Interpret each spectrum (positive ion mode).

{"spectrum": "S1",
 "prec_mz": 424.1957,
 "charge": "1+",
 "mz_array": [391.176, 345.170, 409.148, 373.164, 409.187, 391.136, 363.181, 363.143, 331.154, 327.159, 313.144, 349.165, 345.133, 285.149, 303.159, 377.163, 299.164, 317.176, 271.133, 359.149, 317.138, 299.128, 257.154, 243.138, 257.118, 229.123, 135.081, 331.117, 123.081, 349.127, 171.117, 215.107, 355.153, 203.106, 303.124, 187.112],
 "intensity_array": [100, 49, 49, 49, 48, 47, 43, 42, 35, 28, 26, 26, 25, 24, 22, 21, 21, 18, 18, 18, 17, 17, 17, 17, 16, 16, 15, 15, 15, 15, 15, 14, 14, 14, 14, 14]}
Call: Likely metal adduct ion. It comes off at 374 s.

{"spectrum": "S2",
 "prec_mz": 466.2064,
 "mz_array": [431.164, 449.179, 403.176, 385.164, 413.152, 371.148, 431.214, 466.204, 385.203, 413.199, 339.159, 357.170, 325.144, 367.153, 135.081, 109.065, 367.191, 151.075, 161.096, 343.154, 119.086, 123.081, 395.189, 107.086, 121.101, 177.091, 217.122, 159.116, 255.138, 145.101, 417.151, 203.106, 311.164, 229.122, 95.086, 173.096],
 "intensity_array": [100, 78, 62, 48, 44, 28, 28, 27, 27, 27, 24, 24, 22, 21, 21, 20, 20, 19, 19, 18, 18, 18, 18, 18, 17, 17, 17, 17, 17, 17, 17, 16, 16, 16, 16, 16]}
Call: C23H32NO9+; most likely C23H28O9 as [M+NH4]+. No structure assigned. It comes off at 374 s.
Peak formulas, by exact mass: 95.086 C7H11+ | 107.086 C8H11+ | 109.065 C7H9O+ | 119.086 C9H11+ | 151.075 C9H11O2+ | 177.091 C11H13O2+ | 203.106 C13H15O2+ | 217.122 C14H17O2+ | 229.122 C15H17O2+ | 255.138 C17H19O2+ | 311.164 C20H23O3+ | 325.144 C20H21O4+ | 339.159 C21H23O4+ | 343.154 C20H23O5+ | 357.170 C21H25O5+ | 385.164 C22H25O6+ (CH7NO3 lost) | 403.176 C22H27O7+ (CH5NO2 lost) | 466.204 C23H32NO9+ (precursor)

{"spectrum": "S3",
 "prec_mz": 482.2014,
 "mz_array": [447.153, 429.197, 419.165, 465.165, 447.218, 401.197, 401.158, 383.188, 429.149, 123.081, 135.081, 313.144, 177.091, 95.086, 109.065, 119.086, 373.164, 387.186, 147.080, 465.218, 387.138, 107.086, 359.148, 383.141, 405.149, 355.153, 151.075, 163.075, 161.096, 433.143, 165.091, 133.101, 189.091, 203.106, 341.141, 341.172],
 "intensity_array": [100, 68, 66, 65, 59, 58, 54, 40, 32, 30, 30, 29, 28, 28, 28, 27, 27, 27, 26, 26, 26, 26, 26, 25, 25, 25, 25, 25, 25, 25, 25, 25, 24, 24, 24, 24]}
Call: Ion formula probably C23H32NO10+. This scan alone may not settle the call. It comes off at 376 s.

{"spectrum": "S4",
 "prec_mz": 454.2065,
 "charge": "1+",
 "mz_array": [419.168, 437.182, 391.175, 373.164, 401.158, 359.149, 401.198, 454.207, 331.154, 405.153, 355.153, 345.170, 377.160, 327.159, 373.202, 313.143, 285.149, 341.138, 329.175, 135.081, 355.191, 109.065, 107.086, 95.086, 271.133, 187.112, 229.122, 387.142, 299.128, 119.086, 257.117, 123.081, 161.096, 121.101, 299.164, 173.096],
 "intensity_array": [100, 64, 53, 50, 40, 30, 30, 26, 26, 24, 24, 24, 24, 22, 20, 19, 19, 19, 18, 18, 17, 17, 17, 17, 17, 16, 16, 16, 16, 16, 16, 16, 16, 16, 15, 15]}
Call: C22H32NO9+; most likely C22H28O9 as [M+NH4]+. No structure assigned. It comes off at 378 s.
Peak formulas, by exact mass: 95.086 C7H11+ | 107.086 C8H11+ | 109.065 C7H9O+ | 119.086 C9H11+ | 229.122 C15H17O2+ | 257.117 C16H17O3+ | 271.133 C17H19O3+ | 285.149 C18H21O3+ | 299.164 C19H23O3+ | 313.143 C19H21O4+ | 327.159 C20H23O4+ | 329.175 C20H25O4+ | 331.154 C19H23O5+ | 341.138 C20H21O5+ | 345.170 C20H25O5+ | 355.153 C21H23O5+ (CH9NO4 lost) | 359.149 C20H23O6+ (C2H9NO3 lost) | 373.164 C21H25O6+ (CH7NO3 lost) | 377.160 C20H25O7+ (C2H7NO2 lost) | 391.175 C21H27O7+ (CH5NO2 lost) | 437.182 C22H29O9+ (NH3 lost) | 454.207 C22H32NO9+ (precursor)

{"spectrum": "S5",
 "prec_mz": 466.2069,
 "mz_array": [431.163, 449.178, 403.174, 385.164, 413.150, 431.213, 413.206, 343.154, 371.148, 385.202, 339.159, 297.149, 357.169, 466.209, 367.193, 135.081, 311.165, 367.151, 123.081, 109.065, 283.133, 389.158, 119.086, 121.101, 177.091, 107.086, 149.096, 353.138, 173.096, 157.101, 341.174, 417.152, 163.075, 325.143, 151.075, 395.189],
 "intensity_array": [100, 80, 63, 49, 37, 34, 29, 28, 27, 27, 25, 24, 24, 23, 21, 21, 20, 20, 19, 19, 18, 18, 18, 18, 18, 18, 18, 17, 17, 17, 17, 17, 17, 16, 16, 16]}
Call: Ion formula C23H32NO9+; adduct and structure open. It comes off at 381 s.
Peak formulas, by exact mass: 107.086 C8H11+ | 109.065 C7H9O+ | 119.086 C9H11+ | 151.075 C9H11O2+ | 163.075 C10H11O2+ | 177.091 C11H13O2+ | 283.133 C18H19O3+ | 297.149 C19H21O3+ | 311.165 C20H23O3+ | 325.143 C20H21O4+ | 339.159 C21H23O4+ | 341.174 C21H25O4+ | 343.154 C20H23O5+ | 357.169 C21H25O5+ | 371.148 C21H23O6+ (C2H9NO3 lost) | 385.164 C22H25O6+ (CH7NO3 lost) | 413.206 C20H31NO8+• | 466.209 C23H32NO9+ (precursor)

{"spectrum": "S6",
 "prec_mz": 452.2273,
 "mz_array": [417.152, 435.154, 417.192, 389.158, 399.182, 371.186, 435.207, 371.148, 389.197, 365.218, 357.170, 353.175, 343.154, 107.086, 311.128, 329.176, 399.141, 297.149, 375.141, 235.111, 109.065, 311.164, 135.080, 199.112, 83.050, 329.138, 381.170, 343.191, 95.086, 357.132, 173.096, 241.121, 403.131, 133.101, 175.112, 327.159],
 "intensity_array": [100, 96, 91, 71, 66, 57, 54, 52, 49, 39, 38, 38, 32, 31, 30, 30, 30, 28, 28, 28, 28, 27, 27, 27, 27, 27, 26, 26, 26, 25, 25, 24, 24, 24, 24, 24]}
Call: C23H34NO8+; most likely C23H30O8 as [M+NH4]+. No structure assigned. It comes off at 383 s.
Peak formulas, by exact mass: 83.050 C5H7O+ | 95.086 C7H11+ | 107.086 C8H11+ | 109.065 C7H9O+ | 175.112 C12H15O+ | 199.112 C14H15O+ | 311.164 C20H23O3+ | 327.159 C20H23O4+ | 329.176 C20H25O4+ | 343.154 C20H23O5+ | 343.191 C21H27O4+ | 353.175 C22H25O4+ (CH9NO4 lost) | 357.170 C21H25O5+ (C2H9NO3 lost) | 371.186 C22H27O5+ (CH7NO3 lost) | 381.170 C23H25O5+ (H9NO3 lost) | 389.197 C22H29O6+ (CH5NO2 lost) | 399.182 C23H27O6+ (2 H2O + NH3 lost) | 417.192 C23H29O7+ (H2O + NH3 lost)

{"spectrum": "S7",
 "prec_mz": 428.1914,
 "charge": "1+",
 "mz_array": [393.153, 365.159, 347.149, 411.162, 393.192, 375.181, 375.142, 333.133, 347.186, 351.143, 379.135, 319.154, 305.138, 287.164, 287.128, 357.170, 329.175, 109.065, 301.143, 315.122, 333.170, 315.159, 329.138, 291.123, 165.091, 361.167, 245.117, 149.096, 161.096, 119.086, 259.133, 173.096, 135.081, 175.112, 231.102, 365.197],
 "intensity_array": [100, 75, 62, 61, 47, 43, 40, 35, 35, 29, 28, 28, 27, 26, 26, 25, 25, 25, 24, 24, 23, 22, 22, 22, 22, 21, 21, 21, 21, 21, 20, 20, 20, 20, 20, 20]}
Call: C20H30NO9+; most likely C20H26O9 as [M+NH4]+. No structure assigned. It comes off at 378 s.
Peak formulas, by exact mass: 109.065 C7H9O+ | 119.086 C9H11+ | 165.091 C10H13O2+ | 175.112 C12H15O+ | 231.102 C14H15O3+ | 245.117 C15H17O3+ | 259.133 C16H19O3+ | 287.128 C17H19O4+ | 287.164 C18H23O3+ | 291.123 C16H19O5+ | 301.143 C18H21O4+ | 305.138 C17H21O5+ | 315.159 C19H23O4+ | 319.154 C18H23O5+ | 329.138 C19H21O5+ (CH9NO4 lost) | 333.133 C18H21O6+ (C2H9NO3 lost) | 333.170 C19H25O5+ (CH5NO4 lost) | 347.149 C19H23O6+ (CH7NO3 lost) | 351.143 C18H23O7+ (C2H7NO2 lost) | 365.159 C19H25O7+ (CH5NO2 lost)

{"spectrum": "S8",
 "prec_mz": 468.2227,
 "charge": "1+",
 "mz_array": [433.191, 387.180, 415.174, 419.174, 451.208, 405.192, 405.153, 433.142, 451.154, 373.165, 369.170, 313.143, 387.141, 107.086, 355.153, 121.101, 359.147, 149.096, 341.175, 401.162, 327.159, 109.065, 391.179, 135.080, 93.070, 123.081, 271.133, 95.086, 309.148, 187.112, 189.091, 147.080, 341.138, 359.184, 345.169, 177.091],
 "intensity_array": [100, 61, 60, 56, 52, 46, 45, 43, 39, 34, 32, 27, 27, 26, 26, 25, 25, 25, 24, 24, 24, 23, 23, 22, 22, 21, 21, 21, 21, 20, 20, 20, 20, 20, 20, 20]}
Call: C23H34NO9+; most likely C23H30O9 as [M+NH4]+. No structure assigned. It comes off at 378 s.
Peak formulas, by exact mass: 93.070 C7H9+ | 95.086 C7H11+ | 107.086 C8H11+ | 109.065 C7H9O+ | 147.080 C10H11O+ | 177.091 C11H13O2+ | 189.091 C12H13O2+ | 271.133 C17H19O3+ | 309.148 C20H21O3+ | 327.159 C20H23O4+ | 341.138 C20H21O5+ | 341.175 C21H25O4+ | 345.169 C20H25O5+ | 355.153 C21H23O5+ | 369.170 C22H25O5+ (CH9NO4 lost) | 373.165 C21H25O6+ (C2H9NO3 lost) | 387.180 C22H27O6+ (CH7NO3 lost) | 405.192 C22H29O7+ (CH5NO2 lost)

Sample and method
Source given for the study: environmental samples
Mass spectrometer: Q Exactive
Preparation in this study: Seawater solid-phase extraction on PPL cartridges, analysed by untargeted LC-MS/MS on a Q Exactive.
Extract: PPL solid-phase extraction
Material: coastal sea water DOM
Project: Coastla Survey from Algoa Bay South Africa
